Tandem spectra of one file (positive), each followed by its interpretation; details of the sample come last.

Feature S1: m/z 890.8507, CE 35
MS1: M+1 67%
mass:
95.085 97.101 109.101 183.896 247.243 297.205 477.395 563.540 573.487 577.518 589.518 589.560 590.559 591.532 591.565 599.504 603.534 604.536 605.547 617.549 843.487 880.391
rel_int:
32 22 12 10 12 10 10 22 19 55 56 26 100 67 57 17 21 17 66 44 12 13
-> Ion formula C57H112NO5+; adduct and structure open. This scan alone may not settle the call. Retention time: 13.6 min.

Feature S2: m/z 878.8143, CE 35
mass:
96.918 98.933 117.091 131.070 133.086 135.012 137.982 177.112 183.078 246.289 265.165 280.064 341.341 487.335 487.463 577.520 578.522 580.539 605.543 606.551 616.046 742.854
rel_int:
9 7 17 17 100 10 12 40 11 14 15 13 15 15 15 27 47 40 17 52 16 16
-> Ion formula C55H108NO6+; adduct and structure open. This scan alone may not settle the call. The spectrum may be mixed. Retention time: 13.7 min.

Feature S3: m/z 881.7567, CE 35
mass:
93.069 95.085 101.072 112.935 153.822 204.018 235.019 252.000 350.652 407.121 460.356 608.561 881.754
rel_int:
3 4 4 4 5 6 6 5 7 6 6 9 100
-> Ion formula C55H102NaO6+; adduct and structure open. This scan alone may not settle the call. The spectrum may be mixed. Retention time: 13.6 min.

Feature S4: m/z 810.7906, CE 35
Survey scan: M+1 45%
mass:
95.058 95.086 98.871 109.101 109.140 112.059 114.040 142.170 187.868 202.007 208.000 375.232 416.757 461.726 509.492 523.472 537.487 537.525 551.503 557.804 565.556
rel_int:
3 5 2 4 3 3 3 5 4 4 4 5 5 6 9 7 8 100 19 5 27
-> Ion formula probably C51H104NO5+. Retention time: 13.6 min.
Peak assignments: 95.086: C7H11+; 509.492: C33H65O3+; 537.525: C35H69O3+; 565.556: C37H73O3+

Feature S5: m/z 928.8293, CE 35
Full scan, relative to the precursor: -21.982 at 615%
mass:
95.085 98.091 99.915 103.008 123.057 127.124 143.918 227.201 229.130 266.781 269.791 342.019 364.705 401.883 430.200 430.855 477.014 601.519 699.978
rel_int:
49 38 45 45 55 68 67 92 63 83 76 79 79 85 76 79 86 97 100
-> Ion formula C59H110NO6+; adduct and structure open. This scan alone may not settle the call. Some main peaks are unassigned, so the spectrum may be mixed. Retention time: 13.6 min.

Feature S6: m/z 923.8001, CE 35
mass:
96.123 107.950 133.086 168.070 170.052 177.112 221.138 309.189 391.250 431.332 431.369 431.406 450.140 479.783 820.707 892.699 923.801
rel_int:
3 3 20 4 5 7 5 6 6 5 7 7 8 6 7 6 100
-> Ion formula probably C58H108NaO6+. This ion alone may not settle the call. The spectrum may be mixed. Retention time: 13.5 min.

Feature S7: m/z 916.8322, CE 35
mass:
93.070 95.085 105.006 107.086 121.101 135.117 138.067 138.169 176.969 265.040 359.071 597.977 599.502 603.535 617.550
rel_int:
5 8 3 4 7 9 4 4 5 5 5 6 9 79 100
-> Ion formula probably C58H110NO6+. The spectrum may be mixed. Retention time: 13.6 min.
Peak assignments: 93.070: C7H9+; 95.085: C7H11+; 107.086: C8H11+; 121.101: C9H13+; 135.117: C10H15+; 603.535: C39H71O4+; 617.550: C40H73O4+

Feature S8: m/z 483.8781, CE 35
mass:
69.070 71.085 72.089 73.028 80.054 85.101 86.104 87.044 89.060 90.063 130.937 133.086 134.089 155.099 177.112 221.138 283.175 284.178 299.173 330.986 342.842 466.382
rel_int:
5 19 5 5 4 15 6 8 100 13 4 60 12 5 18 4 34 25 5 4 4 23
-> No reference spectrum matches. No confident formula. Fragments with one fitting formula: 133.086 C6H13O3+, 89.060 C4H9O2+, 87.044 C4H7O2+, 85.101 C6H13+, 73.028 C3H5O2+, 71.085 C5H11+. Possible markers: 133.086 (polyethylene glycol unit), 89.060 (polyethylene glycol unit). The spectrum may be mixed. Retention time: 13.7 min.

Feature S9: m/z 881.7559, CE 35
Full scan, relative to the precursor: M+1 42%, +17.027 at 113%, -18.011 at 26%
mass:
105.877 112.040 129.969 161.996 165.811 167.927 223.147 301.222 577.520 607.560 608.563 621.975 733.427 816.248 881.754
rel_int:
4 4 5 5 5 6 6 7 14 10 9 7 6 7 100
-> Ion formula C55H102NaO6+; adduct and structure open. This scan alone may not settle the call. Retention time: 13.5 min.

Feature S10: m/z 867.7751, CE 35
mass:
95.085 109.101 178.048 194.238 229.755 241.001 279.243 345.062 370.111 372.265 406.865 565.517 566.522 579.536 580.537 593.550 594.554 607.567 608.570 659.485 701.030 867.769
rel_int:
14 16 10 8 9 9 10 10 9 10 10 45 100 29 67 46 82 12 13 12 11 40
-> Ion formula C55H104NaO5+; adduct and structure open. This ion alone may not settle the call. Retention time: 13.5 min.

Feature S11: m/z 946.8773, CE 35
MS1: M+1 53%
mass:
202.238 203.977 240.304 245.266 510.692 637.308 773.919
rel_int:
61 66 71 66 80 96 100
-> Ion formula probably C60H116NO6+. This scan alone may not settle the call. Some main peaks are unassigned, so the spectrum may be mixed. Retention time: 13.6 min.

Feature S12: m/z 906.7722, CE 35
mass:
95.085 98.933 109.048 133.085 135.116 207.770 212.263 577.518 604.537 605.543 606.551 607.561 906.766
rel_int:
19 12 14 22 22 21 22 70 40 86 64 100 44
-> Ion formula probably C55H104NO8+. This scan alone may not settle the call. The spectrum may be mixed. Retention time: 13.7 min.

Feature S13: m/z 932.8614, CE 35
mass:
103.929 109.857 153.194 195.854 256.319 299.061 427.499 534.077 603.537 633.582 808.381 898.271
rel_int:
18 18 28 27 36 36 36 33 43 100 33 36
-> C59H114NO6+; most likely C59H110O6 as [M+NH4]+. No structure assigned. Some main peaks are unassigned, so the spectrum may be mixed. The spectrum may be mixed. Retention time: 13.7 min.

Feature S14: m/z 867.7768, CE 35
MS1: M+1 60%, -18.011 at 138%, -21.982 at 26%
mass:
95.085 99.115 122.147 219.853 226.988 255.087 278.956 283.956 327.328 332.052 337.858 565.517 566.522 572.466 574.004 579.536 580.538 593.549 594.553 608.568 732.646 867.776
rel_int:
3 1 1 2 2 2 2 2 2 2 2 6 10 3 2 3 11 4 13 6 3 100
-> Ion formula C55H104NaO5+; adduct and structure open. This ion alone may not settle the call. Retention time: 13.6 min.

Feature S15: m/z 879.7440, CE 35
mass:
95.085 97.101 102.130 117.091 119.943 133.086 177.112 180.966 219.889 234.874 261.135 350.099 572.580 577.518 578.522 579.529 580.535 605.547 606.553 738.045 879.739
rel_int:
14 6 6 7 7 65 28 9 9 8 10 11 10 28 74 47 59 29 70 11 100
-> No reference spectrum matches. No confident formula. Fragments with one fitting formula: 133.086 C6H13O3+, 117.091 C6H13O2+, 97.101 C7H13+, 95.085 C7H11+. Possible markers: 133.086 (polyethylene glycol unit). The spectrum may be mixed. Retention time: 13.6 min.

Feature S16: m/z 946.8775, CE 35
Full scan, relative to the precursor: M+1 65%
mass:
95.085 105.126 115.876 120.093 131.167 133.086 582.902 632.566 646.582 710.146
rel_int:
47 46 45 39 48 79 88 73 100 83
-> Ion formula probably C60H116NO6+. This scan alone may not settle the call. Retention time: 13.6 min.

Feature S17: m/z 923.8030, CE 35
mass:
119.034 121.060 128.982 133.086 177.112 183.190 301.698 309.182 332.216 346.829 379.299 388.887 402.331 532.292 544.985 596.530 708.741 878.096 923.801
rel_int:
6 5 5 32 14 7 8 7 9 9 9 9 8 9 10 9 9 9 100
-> Ion formula C58H108NaO6+; adduct and structure open. This ion alone may not settle the call. Retention time: 13.7 min.

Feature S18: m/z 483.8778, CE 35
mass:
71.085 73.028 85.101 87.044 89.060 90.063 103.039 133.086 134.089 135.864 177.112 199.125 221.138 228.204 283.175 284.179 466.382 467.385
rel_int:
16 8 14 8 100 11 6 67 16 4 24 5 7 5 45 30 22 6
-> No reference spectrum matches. No confident formula. Fragments with one fitting formula: 133.086 C6H13O3+, 103.039 C4H7O3+, 89.060 C4H9O2+, 87.044 C4H7O2+, 85.101 C6H13+, 73.028 C3H5O2+, 71.085 C5H11+. Possible markers: 133.086 (polyethylene glycol unit), 89.060 (polyethylene glycol unit). The spectrum may be mixed. Retention time: 13.6 min.

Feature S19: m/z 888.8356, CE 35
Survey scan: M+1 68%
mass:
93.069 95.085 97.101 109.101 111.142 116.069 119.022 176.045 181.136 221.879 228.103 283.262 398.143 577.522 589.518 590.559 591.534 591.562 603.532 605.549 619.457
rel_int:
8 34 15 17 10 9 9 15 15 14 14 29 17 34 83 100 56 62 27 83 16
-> Ion formula probably C57H110NO5+. Retention time: 13.6 min.
Peak assignments: 93.069: C7H9+; 95.085: C7H11+; 97.101: C7H13+; 109.101: C8H13+; 283.262: C18H35O2+; 589.518: C38H69O4+; 591.534: C38H71O4+; 603.532: C39H71O4+; 605.549: C39H73O4+

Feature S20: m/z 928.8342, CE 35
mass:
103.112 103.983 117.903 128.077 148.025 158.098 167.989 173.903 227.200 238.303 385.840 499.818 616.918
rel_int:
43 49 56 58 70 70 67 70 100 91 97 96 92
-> Ion formula probably C59H110NO6+. Retention time: 13.7 min.

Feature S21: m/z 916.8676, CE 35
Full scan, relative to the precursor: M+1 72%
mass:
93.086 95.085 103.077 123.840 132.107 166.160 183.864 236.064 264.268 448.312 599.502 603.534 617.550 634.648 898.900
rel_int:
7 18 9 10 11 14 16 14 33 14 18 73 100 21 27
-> Ion formula probably C59H114NO5+. This scan alone may not settle the call. Retention time: 13.7 min.
Peak assignments: 95.085: C7H11+; 166.160: C11H20N+; 264.268: C18H34N+; 603.534: C39H71O4+; 617.550: C40H73O4+; 634.648: C42H84NO2+

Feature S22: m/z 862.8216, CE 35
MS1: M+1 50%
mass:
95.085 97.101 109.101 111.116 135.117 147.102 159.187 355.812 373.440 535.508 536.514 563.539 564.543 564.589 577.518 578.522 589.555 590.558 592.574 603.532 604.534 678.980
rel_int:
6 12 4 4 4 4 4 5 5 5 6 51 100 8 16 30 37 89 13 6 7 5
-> Ion formula C55H108NO5+; adduct and structure open. Retention time: 13.6 min.

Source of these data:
Organism or sample type: Homo sapiens
Instrument: Obitrap ID-X Tribrid
Sample metadata: material: tibial bone; decomposition stage: Fresh; time: 2-10 days (fresh, pre-placement); clinical group: deceased body donor; method: reversed-phase C18, positive ESI, lipidomics
Data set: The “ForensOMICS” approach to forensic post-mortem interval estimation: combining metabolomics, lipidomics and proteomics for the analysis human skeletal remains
